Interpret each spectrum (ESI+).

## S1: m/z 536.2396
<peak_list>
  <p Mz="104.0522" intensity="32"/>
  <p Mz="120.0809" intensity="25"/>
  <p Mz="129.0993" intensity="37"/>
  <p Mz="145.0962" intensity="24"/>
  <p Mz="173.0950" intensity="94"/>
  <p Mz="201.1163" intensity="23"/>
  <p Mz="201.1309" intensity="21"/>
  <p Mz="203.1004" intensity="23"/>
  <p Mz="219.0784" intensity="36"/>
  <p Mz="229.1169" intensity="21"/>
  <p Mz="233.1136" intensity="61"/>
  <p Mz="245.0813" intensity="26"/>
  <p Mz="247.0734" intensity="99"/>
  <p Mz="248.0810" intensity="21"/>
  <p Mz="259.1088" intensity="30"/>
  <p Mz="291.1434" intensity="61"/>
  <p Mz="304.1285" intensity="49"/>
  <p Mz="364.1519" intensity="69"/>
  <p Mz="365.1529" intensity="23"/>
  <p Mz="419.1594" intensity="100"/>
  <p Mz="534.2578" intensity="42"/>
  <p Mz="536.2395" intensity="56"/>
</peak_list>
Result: Small ions: 145.0962 C6H13N2O2+, 120.0809 C8H10N+. tR 3.1 min.

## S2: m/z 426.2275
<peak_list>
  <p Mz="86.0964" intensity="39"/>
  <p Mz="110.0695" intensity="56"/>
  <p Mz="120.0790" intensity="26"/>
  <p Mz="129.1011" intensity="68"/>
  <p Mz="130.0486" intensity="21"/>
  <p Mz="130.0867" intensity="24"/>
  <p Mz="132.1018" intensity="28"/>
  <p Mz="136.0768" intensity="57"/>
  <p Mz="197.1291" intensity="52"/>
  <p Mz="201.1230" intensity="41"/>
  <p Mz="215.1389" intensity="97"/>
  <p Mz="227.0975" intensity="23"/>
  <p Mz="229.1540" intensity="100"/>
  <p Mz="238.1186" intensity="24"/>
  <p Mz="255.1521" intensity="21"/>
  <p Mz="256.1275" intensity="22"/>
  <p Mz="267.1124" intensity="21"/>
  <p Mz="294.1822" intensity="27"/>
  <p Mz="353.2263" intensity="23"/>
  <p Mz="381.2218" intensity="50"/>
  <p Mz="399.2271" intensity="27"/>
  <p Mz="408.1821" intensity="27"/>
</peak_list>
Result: Small ions: 132.1018 C6H14NO2+, 130.0486 C5H8NO3+, 86.0964 C5H12N+. tR 3.1 min.

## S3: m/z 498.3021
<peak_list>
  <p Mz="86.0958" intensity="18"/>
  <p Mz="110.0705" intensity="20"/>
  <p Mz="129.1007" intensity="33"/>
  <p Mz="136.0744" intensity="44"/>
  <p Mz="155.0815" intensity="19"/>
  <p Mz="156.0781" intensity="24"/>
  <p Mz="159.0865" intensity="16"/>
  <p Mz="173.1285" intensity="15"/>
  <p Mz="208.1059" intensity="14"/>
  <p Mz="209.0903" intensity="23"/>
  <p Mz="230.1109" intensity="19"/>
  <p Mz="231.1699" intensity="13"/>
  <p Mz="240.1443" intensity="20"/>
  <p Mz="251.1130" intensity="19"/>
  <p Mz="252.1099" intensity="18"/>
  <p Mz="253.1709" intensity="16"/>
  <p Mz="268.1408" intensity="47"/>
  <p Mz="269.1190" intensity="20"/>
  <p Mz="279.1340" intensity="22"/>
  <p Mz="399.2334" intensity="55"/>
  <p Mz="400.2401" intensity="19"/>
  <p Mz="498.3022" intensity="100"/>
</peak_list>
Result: Likely formula C22H39N7O6 ([M+H]+, ion C22H40N7O6+). This scan alone may not settle the call. tR 3.1 min.
Assigned peaks: 498.3022 C22H40N7O6+ (precursor) | 399.2334 C17H31N6O5+ | 279.1340 C14H19N2O4+ | 269.1190 C6H17N6O6+ | 251.1130 C11H15N4O3+ | 231.1699 C11H23N2O3+ | 230.1109 C7H14N6O3+• | 209.0903 C10H13N2O3+ | 173.1285 C8H17N2O2+ | 159.0865 C5H11N4O2+ | 155.0815 C7H11N2O2+ | 136.0744 C8H10NO+ | 110.0705 C5H8N3+ | 86.0958 C5H12N+
Chance of each structure for C22H39N7O6 [M+H]+: CC(C)CC(NC(=O)C(CCCNC(=N)N)NC(=O)C1CCC(=O)N1)C(=O)NC(C(=O)O)C(C)C (in silico): 0.09 | CCC(C)C(NC(=O)C(CCCNC(=N)N)NC(=O)C1CCC(=O)N1)C(=O)NC(C(=O)O)C(C)C (in silico): 0.04 | something else: 0.87

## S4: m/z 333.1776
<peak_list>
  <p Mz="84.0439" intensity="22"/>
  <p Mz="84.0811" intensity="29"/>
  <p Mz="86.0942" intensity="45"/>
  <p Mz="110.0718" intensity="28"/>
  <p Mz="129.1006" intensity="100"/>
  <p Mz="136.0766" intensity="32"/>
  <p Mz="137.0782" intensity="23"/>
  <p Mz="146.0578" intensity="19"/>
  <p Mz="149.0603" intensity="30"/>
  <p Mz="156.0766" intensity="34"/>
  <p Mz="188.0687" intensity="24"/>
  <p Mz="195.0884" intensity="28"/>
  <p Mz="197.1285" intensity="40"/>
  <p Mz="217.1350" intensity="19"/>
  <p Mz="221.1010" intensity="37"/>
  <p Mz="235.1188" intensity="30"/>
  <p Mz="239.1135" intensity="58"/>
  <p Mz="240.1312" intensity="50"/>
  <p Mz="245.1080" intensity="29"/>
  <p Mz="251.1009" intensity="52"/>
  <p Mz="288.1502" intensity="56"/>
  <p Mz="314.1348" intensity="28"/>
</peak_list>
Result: Small ions: 84.0811 C5H10N+, 84.0439 C4H6NO+. tR 3.1 min.

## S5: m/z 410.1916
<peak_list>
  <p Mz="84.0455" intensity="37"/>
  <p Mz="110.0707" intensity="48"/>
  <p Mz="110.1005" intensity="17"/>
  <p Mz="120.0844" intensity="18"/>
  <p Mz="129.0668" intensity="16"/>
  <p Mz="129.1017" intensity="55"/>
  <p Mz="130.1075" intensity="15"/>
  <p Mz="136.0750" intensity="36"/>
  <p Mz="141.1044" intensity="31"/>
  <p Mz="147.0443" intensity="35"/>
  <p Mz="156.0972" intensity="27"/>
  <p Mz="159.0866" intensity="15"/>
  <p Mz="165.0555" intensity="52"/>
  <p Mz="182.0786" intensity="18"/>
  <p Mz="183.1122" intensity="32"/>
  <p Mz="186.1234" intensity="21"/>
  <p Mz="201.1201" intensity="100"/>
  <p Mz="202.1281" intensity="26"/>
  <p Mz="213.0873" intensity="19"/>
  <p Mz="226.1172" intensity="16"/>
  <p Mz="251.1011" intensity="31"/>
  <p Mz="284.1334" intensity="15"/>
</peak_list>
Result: Ion formula probably C19H28N3O7+. tR 3.2 min.
Assigned peaks: 251.1011 C12H15N2O4+ | 226.1172 C10H16N3O3+ | 213.0873 C12H11N3O+• | 186.1234 C8H16N3O2+ | 183.1122 C9H15N2O2+ | 165.0555 C12H7N+• | 147.0443 C9H7O2+ | 136.0750 C8H10NO+ | 129.1017 C6H13N2O+ | 110.0707 C5H8N3+
Chance of each structure for C19H27N3O7 [M+H]+: Asp-Leu-Tyr, CC(C)CC(NC(=O)C(N)CC(=O)O)C(=O)NC(Cc1ccc(O)cc1)C(=O)O: 0.14 | Leu-Asp-Tyr, CC(C)CC(N)C(=O)NC(CC(=O)O)C(=O)NC(Cc1ccc(O)cc1)C(=O)O: 0.08 | Asp-Ile-Tyr, CCC(C)C(NC(=O)C(N)CC(=O)O)C(=O)NC(Cc1ccc(O)cc1)C(=O)O: 0.04 | Val-Glu-Tyr, CC(C)C(N)C(=O)NC(CCC(=O)O)C(=O)NC(Cc1ccc(O)cc1)C(=O)O: 0.03 | something else: 0.71

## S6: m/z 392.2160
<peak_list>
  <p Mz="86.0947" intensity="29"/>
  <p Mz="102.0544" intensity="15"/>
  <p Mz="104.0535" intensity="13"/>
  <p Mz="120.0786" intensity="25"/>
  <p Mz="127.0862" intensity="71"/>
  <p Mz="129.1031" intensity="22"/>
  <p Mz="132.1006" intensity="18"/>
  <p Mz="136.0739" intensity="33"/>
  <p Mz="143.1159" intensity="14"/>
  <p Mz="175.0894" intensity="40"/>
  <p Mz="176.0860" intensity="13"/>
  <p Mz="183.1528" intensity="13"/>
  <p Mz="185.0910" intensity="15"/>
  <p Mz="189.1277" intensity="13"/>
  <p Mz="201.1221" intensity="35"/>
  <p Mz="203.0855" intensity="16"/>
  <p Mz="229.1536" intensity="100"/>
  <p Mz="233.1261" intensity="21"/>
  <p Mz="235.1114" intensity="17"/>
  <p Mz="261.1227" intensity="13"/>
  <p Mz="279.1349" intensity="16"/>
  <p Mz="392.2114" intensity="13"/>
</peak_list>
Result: Ion formula probably C20H30N3O5+. This scan alone may not settle the call. tR 3.2 min.
Assigned peaks: 261.1227 C14H17N2O3+ | 235.1114 C17H15O+ | 233.1261 C13H17N2O2+ | 229.1536 C11H21N2O3+ | 203.0855 C16H11+ | 201.1221 C9H17N2O3+ | 185.0910 C8H13N2O3+ | 132.1006 C6H14NO2+ | 127.0862 C6H11N2O+ | 102.0544 C4H8NO2+
Chance of each structure for C20H29N3O5 [M+H]+: Tyr-Pro-Ile, CCC(C)C(NC(=O)C1CCCN1C(=O)C(N)Cc1ccc(O)cc1)C(=O)O: 0.16 | Tyr-Leu-Pro, CC(C)CC(NC(=O)C(N)Cc1ccc(O)cc1)C(=O)N1CCCC1C(=O)O: 0.06 | Tyr-Pro-Leu, CC(C)CC(NC(=O)C1CCCN1C(=O)C(N)Cc1ccc(O)cc1)C(=O)O: 0.05 | Leu-Tyr-Pro, CC(C)CC(N)C(=O)NC(Cc1ccc(O)cc1)C(=O)N1CCCC1C(=O)O: 0.04 | Tyr-Ile-Pro, CCC(C)C(NC(=O)C(N)Cc1ccc(O)cc1)C(=O)N1CCCC1C(=O)O: 0.03 | something else: 0.66

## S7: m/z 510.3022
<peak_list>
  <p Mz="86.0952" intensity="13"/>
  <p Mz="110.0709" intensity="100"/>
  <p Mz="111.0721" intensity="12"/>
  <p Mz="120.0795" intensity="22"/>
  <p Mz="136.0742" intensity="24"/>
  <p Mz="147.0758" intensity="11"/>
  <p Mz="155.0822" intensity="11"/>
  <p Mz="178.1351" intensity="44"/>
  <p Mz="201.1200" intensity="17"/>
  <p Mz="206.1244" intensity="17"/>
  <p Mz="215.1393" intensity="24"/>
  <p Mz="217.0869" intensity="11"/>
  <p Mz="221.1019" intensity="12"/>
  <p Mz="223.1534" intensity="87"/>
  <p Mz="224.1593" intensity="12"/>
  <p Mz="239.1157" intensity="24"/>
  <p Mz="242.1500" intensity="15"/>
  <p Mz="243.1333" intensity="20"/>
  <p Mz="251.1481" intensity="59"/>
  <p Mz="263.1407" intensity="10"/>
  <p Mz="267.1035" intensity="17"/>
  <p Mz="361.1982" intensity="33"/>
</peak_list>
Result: Likely formula C23H39N7O6 ([M+H]+, ion C23H40N7O6+). tR 3.2 min.
Assigned peaks: 267.1035 C6H15N6O6+ | 239.1157 C15H15N2O+ | 206.1244 C6H16N5O3+ | 178.1351 C12H18O+• | 147.0758 C5H11N2O3+ | 136.0742 C8H10NO+ | 120.0795 C8H10N+ | 110.0709 C5H8N3+ | 86.0952 C5H12N+

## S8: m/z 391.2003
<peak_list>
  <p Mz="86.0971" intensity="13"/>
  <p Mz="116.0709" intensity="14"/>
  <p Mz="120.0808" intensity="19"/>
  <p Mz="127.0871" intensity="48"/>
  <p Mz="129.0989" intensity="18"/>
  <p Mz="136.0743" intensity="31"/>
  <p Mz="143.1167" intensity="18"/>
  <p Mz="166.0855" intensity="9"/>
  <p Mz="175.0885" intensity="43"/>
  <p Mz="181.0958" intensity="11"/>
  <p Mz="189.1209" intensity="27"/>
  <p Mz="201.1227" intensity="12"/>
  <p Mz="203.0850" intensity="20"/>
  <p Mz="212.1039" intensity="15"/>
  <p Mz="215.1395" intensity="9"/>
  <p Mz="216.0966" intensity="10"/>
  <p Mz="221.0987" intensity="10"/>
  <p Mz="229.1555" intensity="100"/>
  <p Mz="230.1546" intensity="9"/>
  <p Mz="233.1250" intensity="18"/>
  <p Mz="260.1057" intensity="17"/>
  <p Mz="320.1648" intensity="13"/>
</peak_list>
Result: Small ions: 120.0808 C8H10N+, 116.0709 C5H10NO2+. tR 3.2 min.

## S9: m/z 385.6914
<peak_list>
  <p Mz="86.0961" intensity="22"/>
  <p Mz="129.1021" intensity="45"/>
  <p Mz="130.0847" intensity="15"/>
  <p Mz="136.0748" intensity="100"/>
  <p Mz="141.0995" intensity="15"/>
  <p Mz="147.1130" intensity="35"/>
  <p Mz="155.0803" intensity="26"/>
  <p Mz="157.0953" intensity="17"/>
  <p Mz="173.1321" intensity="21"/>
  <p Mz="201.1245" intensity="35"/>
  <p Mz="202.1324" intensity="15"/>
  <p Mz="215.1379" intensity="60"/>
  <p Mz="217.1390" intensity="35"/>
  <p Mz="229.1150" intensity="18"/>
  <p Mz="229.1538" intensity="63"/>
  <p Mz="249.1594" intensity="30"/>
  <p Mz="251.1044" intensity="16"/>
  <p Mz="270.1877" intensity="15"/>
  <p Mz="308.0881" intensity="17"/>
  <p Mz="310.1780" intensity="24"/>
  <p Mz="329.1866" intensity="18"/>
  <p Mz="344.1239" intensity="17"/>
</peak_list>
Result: Small ions: 173.1321 C13H17+, 129.1021 C6H13N2O+, 86.0961 C5H12N+. tR 3.2 min.

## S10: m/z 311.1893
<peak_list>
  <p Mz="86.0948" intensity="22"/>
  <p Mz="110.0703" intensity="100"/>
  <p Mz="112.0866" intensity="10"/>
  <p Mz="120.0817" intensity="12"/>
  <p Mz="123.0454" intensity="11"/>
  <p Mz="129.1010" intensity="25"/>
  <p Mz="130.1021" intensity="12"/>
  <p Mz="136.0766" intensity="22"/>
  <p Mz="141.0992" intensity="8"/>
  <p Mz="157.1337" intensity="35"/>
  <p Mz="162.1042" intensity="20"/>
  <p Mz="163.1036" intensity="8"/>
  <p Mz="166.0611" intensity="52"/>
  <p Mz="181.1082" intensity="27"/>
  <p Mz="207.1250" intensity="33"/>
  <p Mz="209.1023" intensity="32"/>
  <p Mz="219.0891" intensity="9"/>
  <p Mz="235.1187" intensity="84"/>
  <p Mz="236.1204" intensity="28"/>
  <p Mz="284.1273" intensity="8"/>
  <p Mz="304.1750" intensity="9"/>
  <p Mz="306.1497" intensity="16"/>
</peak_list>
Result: Small ions: 157.1337 C8H17N2O+, 110.0703 C5H8N3+. tR 3.2 min.

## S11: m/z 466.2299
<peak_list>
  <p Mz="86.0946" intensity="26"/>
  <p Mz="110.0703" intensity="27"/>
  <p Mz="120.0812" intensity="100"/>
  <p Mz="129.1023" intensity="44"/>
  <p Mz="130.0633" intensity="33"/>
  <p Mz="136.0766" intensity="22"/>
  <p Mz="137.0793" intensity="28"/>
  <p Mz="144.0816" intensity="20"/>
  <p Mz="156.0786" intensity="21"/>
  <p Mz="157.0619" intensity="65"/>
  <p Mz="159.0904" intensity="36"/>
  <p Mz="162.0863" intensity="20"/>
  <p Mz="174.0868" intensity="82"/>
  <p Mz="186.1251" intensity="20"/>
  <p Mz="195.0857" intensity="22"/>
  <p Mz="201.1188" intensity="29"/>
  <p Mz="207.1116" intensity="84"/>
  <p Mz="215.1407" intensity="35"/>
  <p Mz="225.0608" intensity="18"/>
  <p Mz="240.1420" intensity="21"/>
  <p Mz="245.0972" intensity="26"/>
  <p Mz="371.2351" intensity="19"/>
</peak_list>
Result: Likely formula C21H31N5O7 ([M+H]+, ion C21H32N5O7+). This scan alone may not settle the call. tR 3.2 min.
Assigned peaks: 225.0608 C8H9N4O4+ | 215.1407 C13H17N3+• | 207.1116 C11H15N2O2+ | 174.0868 C6H12N3O3+ | 162.0863 C5H12N3O3+ | 159.0904 C10H11N2+ | 157.0619 C9H7N3+• | 137.0793 C5H13O4+ | 129.1023 C6H13N2O+ | 110.0703 C5H8N3+
Chance of each structure for C21H31N5O7 [M+H]+: CC(C)C(NC(=O)C(Cc1ccccc1)NC(=O)C(CO)NC(=O)C(N)CC(N)=O)C(=O)O (in silico): 0.11 | something else: 0.89

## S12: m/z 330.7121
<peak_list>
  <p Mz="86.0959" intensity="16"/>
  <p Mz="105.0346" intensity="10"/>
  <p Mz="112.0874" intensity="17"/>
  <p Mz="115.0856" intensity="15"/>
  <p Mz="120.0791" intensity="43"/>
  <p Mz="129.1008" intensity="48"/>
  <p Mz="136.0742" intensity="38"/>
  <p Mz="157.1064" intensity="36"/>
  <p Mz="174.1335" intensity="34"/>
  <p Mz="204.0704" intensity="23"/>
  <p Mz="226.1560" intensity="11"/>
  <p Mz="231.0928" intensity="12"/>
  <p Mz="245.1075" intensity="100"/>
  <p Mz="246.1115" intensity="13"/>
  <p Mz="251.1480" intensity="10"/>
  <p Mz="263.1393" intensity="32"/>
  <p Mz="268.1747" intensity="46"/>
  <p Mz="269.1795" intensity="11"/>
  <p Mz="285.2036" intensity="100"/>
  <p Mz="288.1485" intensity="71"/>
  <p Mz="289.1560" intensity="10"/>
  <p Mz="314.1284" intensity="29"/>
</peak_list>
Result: Small ions: 115.0856 C5H11N2O+, 86.0959 C5H12N+. tR 3.3 min.

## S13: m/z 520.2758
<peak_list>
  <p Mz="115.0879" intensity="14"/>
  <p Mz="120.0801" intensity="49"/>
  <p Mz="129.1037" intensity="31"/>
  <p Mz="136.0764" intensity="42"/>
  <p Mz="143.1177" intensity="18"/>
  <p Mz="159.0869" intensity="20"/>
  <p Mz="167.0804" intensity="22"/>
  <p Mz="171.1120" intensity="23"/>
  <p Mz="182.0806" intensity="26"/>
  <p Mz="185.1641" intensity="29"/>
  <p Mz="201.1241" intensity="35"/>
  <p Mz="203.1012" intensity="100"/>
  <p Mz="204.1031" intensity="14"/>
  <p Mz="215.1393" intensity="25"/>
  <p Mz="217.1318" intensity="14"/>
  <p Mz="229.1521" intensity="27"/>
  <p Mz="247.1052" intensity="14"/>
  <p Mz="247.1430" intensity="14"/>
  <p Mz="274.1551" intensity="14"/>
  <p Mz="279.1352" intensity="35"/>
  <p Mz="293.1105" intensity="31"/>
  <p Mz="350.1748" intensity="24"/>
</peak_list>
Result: Ion formula probably C25H38N5O7+. This scan alone may not settle the call. tR 3.3 min.
Assigned peaks: 350.1748 C22H24NO3+ | 247.1430 C14H19N2O2+ | 217.1318 C13H17N2O+ | 215.1393 C10H19N2O3+ | 203.1012 C8H15N2O4+ | 201.1241 C12H15N3+• | 185.1641 C10H21N2O+ | 182.0806 C9H12NO3+ | 171.1120 C8H15N2O2+ | 167.0804 C8H11N2O2+ | 159.0869 C5H11N4O2+ | 143.1177 C7H15N2O+ | 120.0801 C8H10N+
Chance of each structure for C25H37N5O7 [M+H]+: CCOC(=O)C(NC(=O)CNC(=O)C(Cc1ccccc1)NC(=O)C(CC(C)C)NC(=O)CN)C(C)=O: 0.10 | CCC(C)C(NC(=O)C(CC(C)C)NC(=O)O)C(=O)C(=O)NCC(=O)NC(Cc1ccccc1)C(N)=O: 0.04 | something else: 0.86

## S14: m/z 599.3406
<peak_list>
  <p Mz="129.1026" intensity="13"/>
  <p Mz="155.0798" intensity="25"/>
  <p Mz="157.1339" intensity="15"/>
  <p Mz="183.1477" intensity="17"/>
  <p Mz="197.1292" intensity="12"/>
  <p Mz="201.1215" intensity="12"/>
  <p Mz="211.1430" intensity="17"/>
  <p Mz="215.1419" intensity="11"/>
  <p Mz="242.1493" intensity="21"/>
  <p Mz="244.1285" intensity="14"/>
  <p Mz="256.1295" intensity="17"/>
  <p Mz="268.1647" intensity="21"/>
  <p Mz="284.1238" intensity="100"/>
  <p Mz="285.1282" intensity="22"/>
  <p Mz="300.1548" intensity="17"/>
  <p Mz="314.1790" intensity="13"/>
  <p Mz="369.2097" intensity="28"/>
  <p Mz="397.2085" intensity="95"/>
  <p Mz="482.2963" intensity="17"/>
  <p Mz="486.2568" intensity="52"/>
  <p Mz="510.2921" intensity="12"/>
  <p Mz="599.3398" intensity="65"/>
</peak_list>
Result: Likely formula C27H46N6O9 ([M+H]+, ion C27H47N6O9+). tR 3.3 min.
Assigned peaks: 599.3398 C27H47N6O9+ (precursor) | 486.2568 C26H36N3O6+ | 482.2963 C23H40N5O6+ | 300.1548 C13H22N3O5+ | 284.1238 C12H18N3O5+ | 268.1647 C13H22N3O3+ | 244.1285 C10H18N3O4+ | 242.1493 C11H20N3O3+ | 215.1419 C15H19O+ | 211.1430 C11H19N2O2+ | 201.1215 C9H17N2O3+ | 183.1477 C10H19N2O+

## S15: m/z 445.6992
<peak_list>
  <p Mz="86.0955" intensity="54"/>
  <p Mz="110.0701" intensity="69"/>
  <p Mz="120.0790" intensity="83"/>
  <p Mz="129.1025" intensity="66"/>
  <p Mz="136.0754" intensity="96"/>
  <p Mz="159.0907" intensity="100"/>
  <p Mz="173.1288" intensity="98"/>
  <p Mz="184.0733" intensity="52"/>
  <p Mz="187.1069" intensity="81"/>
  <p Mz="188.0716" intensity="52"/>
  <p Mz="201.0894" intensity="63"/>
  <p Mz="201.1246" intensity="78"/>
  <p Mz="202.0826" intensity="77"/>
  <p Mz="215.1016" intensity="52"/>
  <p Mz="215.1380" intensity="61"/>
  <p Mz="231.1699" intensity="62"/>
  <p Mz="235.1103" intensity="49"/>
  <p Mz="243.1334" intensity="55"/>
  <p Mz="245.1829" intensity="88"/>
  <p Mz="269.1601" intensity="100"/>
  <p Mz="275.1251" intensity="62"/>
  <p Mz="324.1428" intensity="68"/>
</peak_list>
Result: Small ions: 159.0907 C10H11N2+, 136.0754 C8H10NO+, 129.1025 C6H13N2O+, 110.0701 C5H8N3+, 86.0955 C5H12N+. tR 3.3 min.

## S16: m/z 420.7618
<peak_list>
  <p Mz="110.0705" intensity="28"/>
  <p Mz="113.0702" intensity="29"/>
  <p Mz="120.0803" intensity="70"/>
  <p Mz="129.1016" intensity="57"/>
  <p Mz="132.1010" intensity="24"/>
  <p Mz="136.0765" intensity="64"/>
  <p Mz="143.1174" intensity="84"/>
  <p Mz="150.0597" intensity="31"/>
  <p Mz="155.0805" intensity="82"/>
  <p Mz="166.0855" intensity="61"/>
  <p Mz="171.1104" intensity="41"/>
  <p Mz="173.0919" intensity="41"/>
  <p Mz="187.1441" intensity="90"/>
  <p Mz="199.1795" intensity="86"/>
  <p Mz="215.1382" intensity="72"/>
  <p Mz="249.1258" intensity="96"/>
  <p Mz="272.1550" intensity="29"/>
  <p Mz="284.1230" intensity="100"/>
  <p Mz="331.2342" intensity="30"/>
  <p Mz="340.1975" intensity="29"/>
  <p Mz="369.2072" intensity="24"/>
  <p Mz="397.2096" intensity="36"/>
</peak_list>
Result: Small ions: 143.1174 C7H15N2O+, 120.0803 C8H10N+, 113.0702 C5H9N2O+, 110.0705 C5H8N3+. tR 3.3 min.

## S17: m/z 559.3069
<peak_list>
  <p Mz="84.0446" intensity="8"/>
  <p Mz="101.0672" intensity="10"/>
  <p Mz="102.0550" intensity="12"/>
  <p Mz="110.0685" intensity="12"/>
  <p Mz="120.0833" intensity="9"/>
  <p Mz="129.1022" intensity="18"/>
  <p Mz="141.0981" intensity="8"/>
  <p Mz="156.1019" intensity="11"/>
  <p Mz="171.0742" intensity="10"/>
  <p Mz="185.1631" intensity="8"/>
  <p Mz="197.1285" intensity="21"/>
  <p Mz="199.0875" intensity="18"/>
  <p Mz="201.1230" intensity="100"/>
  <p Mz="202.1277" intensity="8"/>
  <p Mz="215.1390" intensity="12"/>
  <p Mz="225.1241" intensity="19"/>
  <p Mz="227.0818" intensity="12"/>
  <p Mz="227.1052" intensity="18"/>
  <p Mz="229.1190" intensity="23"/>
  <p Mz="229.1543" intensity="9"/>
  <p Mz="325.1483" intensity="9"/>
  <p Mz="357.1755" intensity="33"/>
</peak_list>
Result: Ion formula probably C24H43N6O9+. This scan alone may not settle the call. tR 3.4 min.
Assigned peaks: 357.1755 C15H25N4O6+ | 229.1543 C11H21N2O3+ | 229.1190 C11H13N6+ | 227.1052 C15H15O2+ | 225.1241 C14H15N3+• | 215.1390 C10H19N2O3+ | 201.1230 C9H17N2O3+ | 197.1285 C10H17N2O2+ | 185.1631 C10H21N2O+ | 156.1019 C8H14NO2+ | 129.1022 C6H13N2O+ | 102.0550 C4H8NO2+ | 84.0446 C4H6NO+

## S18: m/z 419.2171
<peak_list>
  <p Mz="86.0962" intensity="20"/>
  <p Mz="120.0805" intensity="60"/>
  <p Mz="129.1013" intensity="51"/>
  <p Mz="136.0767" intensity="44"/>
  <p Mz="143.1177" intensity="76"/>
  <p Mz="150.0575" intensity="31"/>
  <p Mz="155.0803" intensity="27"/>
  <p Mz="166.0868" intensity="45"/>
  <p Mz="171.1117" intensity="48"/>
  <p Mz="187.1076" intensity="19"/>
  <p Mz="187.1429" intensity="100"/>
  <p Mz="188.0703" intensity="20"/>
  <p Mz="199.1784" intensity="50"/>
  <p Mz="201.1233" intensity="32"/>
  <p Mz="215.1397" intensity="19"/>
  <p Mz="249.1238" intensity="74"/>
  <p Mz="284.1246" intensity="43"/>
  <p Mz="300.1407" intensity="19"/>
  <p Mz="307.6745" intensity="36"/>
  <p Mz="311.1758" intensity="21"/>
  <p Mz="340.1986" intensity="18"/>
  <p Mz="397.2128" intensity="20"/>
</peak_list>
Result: Small ions: 143.1177 C7H15N2O+, 120.0805 C8H10N+, 86.0962 C5H12N+. tR 3.4 min.

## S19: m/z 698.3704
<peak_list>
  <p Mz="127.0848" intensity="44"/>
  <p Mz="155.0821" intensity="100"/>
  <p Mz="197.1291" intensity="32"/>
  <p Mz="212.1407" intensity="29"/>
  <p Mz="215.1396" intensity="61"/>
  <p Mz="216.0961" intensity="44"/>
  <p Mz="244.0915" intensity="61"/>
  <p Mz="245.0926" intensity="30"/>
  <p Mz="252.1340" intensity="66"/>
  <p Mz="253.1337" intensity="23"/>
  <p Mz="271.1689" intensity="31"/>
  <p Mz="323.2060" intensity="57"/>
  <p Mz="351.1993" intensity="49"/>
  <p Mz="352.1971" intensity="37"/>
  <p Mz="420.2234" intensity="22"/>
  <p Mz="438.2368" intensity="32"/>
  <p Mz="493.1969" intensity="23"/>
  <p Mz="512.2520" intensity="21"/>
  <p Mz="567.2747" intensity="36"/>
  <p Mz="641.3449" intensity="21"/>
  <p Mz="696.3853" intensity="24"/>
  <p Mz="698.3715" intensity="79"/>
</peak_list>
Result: Ion formula probably C31H52N7O11+. This scan alone may not settle the call. tR 3.4 min.
Assigned peaks: 698.3715 C31H52N7O11+ (precursor) | 641.3449 C29H49N6O10+ | 512.2520 C19H38N5O11+ | 493.1969 C18H31N5O11+• | 420.2234 C20H30N5O5+ | 352.1971 C16H26N5O4+ | 271.1689 C18H23O2+ | 253.1337 C16H17N2O+ | 252.1340 C12H18N3O3+ | 216.0961 C8H14N3O4+ | 215.1396 C13H17N3+•

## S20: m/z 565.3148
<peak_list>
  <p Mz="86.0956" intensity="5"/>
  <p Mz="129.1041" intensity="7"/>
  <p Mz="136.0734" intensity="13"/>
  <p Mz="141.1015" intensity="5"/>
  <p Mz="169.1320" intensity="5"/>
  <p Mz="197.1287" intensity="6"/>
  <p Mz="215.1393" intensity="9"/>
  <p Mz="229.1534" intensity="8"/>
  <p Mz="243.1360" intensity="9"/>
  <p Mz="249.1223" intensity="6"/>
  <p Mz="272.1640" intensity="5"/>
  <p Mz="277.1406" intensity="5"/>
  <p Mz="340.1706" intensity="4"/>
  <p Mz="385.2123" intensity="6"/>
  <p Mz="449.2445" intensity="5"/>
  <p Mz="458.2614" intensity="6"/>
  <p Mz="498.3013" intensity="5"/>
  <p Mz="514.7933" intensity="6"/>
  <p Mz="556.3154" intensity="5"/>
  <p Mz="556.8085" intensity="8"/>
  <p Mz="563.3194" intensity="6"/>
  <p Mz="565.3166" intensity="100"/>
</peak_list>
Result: Small ions: 86.0956 C5H12N+. tR 3.4 min.

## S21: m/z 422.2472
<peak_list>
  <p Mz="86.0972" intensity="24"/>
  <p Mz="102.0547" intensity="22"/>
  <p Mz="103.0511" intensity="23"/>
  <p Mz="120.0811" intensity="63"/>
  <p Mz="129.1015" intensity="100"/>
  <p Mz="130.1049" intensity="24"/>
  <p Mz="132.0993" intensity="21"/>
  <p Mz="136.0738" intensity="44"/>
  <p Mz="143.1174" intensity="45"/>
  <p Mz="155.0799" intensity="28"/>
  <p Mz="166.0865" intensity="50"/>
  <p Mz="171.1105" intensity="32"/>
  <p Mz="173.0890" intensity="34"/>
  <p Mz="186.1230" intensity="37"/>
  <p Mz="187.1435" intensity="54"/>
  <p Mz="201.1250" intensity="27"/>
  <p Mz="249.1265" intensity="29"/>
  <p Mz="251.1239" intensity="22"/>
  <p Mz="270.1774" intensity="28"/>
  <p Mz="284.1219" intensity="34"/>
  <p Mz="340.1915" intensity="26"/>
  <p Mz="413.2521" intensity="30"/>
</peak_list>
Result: Small ions: 143.1174 C7H15N2O+, 120.0811 C8H10N+, 102.0547 C4H8NO2+. tR 3.4 min.

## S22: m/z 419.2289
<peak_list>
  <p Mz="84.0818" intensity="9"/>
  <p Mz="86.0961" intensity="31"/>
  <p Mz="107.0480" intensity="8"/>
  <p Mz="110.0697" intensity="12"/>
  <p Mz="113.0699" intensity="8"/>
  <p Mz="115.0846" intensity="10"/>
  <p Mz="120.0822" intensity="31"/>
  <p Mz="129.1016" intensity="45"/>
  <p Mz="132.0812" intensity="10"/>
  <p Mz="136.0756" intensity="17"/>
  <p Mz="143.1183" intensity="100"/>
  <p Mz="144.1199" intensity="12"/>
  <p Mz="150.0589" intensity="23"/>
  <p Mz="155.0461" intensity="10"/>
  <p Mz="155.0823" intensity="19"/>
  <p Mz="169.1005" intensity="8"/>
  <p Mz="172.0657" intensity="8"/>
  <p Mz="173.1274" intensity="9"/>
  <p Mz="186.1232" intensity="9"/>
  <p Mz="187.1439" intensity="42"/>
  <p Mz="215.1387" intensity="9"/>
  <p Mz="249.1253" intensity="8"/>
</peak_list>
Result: Small ions: 169.1005 C13H13+, 136.0756 C8H10NO+, 113.0699 C5H9N2O+, 86.0961 C5H12N+. tR 3.4 min.

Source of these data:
Sample origin: Homo sapiens
Mass spectrometer: maXis
Study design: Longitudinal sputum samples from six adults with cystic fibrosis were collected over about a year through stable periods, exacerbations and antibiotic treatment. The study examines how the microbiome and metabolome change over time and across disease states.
Sample: extract: ethyl acetate and methanol; method: Bruker maXis Impact II, C18 reversed-phase LC-MS/MS; material: sputum; clinical group: cystic fibrosis
Data set: Longitudinal CF Sputum Samples
